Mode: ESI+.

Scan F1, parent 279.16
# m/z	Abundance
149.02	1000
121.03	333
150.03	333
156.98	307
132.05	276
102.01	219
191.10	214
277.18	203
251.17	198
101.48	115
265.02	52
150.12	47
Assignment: [M+H]+ of C16H22O4; a weak lead is Dibutyl phthalate, CCCCOC(=O)c1ccccc1C(=O)OCCCC or something close to it. This scan alone may not settle the call. Estimated probability 0.52. Retention 6.7 min.
Candidates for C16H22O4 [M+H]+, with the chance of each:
- 0.18 Dibutyl phthalate, CCCCOC(=O)c1ccccc1C(=O)OCCCC
- 0.04 Butyl isobutyl phthalate, CCCCOC(=O)c1ccccc1C(=O)OCC(C)C
- 0.78 none of these

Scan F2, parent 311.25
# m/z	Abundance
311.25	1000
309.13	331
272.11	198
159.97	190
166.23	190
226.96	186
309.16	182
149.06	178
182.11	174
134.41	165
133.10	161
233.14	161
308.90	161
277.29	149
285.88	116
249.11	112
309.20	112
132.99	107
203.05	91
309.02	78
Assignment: Ion formula probably C14H35N2O5+. Another ion of the same compound would help confirm this. Retention 7.5 min.

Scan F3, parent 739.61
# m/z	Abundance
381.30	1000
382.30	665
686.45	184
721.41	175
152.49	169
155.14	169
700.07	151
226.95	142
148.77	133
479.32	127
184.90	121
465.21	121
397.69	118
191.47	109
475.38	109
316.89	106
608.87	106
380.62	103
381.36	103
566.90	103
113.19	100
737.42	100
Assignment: The ion is C42H84NaO8+. Another ion of the same compound would help confirm this. Retention 8.2 min.

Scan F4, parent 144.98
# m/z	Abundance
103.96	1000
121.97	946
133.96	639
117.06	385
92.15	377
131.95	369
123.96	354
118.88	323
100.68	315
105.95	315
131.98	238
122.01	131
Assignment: Ion formula probably C5H2N2NaS+. This spectrum alone may not be enough to confirm it. Retention 8.4 min.

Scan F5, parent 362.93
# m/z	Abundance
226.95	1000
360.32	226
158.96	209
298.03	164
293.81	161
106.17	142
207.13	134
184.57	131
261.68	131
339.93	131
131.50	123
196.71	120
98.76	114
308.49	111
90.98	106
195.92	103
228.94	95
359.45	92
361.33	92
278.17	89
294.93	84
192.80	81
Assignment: Likely inorganic or metal-containing ion. This scan alone may not settle the call. Estimated probability 0.71. Retention 8.9 min.

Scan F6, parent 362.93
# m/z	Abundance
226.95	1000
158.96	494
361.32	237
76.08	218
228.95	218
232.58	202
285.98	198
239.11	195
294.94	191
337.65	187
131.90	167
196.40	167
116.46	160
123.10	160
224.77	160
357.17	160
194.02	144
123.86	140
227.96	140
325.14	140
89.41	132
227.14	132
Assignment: Likely inorganic or metal-containing ion. This scan alone may not settle the call. Estimated probability 0.75. Retention 9.5 min.

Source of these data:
Organism or sample type: Homo sapiens
MS platform: maXis
Study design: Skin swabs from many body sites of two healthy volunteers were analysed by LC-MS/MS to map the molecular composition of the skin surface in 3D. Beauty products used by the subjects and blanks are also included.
Material: skin swab
Title: 3D molecular analysis of skin surface -man -Woman. MS/MS Data
Accession: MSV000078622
